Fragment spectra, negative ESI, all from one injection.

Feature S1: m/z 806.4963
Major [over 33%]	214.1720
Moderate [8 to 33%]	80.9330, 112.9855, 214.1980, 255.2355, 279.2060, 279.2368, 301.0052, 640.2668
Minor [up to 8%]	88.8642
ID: Ion formula probably C42H74NNaO10P-. This ion alone may not settle the call. Confidence 0.63. Retention 621 s. CE 40.
Assigned peaks: m/z 112.9855 C2H2NaO4-

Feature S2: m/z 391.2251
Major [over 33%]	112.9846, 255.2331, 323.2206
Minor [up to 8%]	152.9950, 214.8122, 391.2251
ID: Ion formula probably C19H36O6P-. This scan alone may not settle the call. The spectrum may be mixed. Retention 621 s. CE 40.

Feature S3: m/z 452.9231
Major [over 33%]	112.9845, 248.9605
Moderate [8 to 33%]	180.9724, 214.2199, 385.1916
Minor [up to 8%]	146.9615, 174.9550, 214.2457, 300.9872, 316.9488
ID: Reads as inorganic or metal-containing ion. Confidence 0.80. Retention 621 s. CE 40.

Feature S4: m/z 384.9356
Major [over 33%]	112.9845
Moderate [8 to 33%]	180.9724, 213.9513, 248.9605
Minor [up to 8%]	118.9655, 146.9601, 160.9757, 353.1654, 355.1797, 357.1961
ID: Likely salt cluster ion: C6O6F9Na2-. Confidence 0.96. Retention 623 s. CE 40.

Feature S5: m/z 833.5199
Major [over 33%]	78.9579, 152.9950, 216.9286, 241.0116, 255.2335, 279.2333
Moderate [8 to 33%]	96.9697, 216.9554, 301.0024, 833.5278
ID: Ion C43H78O13P-, likely [M-H]- of C43H79O13P; structure open. Retention 623 s. CE 40.

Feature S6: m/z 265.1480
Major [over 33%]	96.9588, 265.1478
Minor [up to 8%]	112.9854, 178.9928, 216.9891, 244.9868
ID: [M-H]- of C12H26O4S; probably Dodecyl sulfate, CCCCCCCCCCCCOS(=O)(=O)O or a near isomer. Confidence 0.89. Retention 623 s. CE 40.
Structure candidates for C12H26O4S [M-H]-, most likely first: Dodecyl sulfate, CCCCCCCCCCCCOS(=O)(=O)O 89%; none of these 11%
Assigned peaks: m/z 96.9588 HO4S-; m/z 265.1478 precursor

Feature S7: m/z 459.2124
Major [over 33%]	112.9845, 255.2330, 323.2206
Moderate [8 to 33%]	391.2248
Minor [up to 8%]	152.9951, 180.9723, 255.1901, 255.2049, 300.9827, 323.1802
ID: Ion formula probably C20H37NaO8P-. Likely class: Glycerophospholipids. This ion alone may not settle the call. Confidence 0.84. The spectrum may be mixed. Retention 624 s. CE 40.
Assigned peaks: m/z 112.9845 C2H2NaO4-; m/z 323.2206 C19H31O4-

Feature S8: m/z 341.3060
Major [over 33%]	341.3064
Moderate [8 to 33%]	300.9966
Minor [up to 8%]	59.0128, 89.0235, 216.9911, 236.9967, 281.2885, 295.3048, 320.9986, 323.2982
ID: No formula scored well. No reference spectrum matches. Retention 624 s. CE 40.

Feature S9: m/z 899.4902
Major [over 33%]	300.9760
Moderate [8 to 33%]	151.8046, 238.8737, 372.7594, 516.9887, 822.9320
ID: Ion formula probably C44H77NaO15P-. This ion alone may not settle the call. Retention 624 s. CE 40.

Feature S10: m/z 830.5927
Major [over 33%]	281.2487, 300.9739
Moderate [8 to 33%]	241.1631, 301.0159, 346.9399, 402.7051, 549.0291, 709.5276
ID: Ion formula probably C45H85NO10P-. Retention 625 s. CE 40.

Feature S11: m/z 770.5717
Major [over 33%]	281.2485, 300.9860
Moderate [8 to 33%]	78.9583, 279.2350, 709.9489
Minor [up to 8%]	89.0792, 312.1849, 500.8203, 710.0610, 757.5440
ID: Ion formula probably C43H81NO8P-. Retention 626 s. CE 40.

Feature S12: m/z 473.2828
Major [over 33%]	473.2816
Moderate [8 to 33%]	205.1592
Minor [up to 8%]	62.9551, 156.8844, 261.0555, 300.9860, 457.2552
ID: Ion formula probably C28H42O4P-. Retention 626 s. CE 40.

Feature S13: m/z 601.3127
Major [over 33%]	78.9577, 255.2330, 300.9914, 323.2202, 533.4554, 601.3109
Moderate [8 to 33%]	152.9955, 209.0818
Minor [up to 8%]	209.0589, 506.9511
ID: Ion formula probably C28H51NaO10P-. This ion alone may not settle the call. The spectrum may be mixed. Retention 626 s. CE 40.

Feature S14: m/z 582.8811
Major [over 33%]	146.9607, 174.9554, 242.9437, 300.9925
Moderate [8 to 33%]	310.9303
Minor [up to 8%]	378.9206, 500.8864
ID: Reads as inorganic or metal-containing ion. Confidence 0.80. Retention 626 s. CE 40.

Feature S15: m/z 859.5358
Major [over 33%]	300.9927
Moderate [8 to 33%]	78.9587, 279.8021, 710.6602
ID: The ion is C45H80O13P-. This scan alone may not settle the call. Retention 626 s. CE 40.

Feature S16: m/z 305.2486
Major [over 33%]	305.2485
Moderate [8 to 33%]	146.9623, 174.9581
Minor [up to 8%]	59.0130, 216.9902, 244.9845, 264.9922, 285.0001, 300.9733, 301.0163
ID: Ion formula probably C20H33O2-. This scan alone may not settle the call. Retention 627 s. CE 40.

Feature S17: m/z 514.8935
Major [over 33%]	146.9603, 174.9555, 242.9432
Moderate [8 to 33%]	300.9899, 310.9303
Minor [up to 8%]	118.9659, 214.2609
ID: Reads as inorganic or metal-containing ion. This scan alone may not settle the call. Confidence 0.78. Retention 627 s. CE 40.

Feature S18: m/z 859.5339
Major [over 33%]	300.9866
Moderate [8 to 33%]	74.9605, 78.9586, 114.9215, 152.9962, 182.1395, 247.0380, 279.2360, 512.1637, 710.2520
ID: The ion is C45H80O13P-. This scan alone may not settle the call. Retention 628 s. CE 40.

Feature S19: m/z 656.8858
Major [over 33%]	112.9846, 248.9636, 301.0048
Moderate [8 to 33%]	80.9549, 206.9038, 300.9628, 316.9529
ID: Reads as inorganic or metal-containing ion. Confidence 0.80. Retention 628 s. CE 40.

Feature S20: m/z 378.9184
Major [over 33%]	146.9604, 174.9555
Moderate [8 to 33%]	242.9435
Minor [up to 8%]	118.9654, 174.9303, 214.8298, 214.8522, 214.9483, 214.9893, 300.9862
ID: Reads as inorganic or metal-containing ion. Confidence 0.80. Retention 628 s. CE 40.

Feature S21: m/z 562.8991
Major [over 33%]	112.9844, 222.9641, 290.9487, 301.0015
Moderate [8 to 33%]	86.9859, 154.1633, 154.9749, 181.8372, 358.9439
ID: Reads as inorganic or metal-containing ion. Confidence 0.80. Retention 629 s. CE 40.

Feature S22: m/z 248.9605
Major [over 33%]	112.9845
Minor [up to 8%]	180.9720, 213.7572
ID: Reads as inorganic or metal-containing ion. Confidence 0.65. Retention 629 s. CE 40.

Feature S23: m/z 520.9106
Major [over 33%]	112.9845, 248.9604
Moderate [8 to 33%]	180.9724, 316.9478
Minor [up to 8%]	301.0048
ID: Reads as inorganic or metal-containing ion. Confidence 0.80. Retention 629 s. CE 40.

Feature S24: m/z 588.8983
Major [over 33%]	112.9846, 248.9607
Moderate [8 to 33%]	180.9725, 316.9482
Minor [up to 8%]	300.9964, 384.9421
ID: Reads as inorganic or metal-containing ion. Confidence 0.80. Retention 629 s. CE 40.

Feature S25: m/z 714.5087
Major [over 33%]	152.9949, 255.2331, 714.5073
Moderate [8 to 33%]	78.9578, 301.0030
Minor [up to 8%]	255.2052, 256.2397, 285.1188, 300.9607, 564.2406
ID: The ion is C39H73NO8P-. This scan alone may not settle the call. Retention 629 s. CE 40.

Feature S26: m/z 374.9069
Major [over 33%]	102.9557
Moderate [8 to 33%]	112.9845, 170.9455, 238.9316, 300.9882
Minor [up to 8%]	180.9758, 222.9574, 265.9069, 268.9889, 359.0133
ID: Likely salt cluster ion: C5H5O10ClNa5-. This scan alone may not settle the call. Confidence 0.95. Retention 629 s. CE 40.

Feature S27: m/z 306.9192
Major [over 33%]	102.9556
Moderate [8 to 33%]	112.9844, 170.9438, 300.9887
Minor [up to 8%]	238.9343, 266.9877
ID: Reads as inorganic or metal-containing ion. Confidence 0.80. Retention 630 s. CE 40.

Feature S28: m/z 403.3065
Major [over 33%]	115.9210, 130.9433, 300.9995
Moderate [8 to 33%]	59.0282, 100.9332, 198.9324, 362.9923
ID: Ion formula probably C22H43O6-. This ion alone may not settle the call. Some main peaks are unassigned, so the spectrum may be mixed. Retention 630 s. CE 40.

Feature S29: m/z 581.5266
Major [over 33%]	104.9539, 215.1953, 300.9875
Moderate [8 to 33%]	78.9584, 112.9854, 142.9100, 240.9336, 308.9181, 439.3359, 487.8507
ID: Reads as inorganic or metal-containing ion. Confidence 0.65. Retention 630 s. CE 40.

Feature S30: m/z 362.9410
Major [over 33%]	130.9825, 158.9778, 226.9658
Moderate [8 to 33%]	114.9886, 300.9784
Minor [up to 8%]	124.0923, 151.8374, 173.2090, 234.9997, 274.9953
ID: Reads as inorganic or metal-containing ion. Confidence 0.80. Retention 630 s. CE 40.

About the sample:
Organism: Triticum aestivum
MS platform: Thermo Q Exactive HF-X Orbitrap
Material: grain
Strain: Zhoumai 22
Extract: 80% methanol
Method: negative polarity, C18
Run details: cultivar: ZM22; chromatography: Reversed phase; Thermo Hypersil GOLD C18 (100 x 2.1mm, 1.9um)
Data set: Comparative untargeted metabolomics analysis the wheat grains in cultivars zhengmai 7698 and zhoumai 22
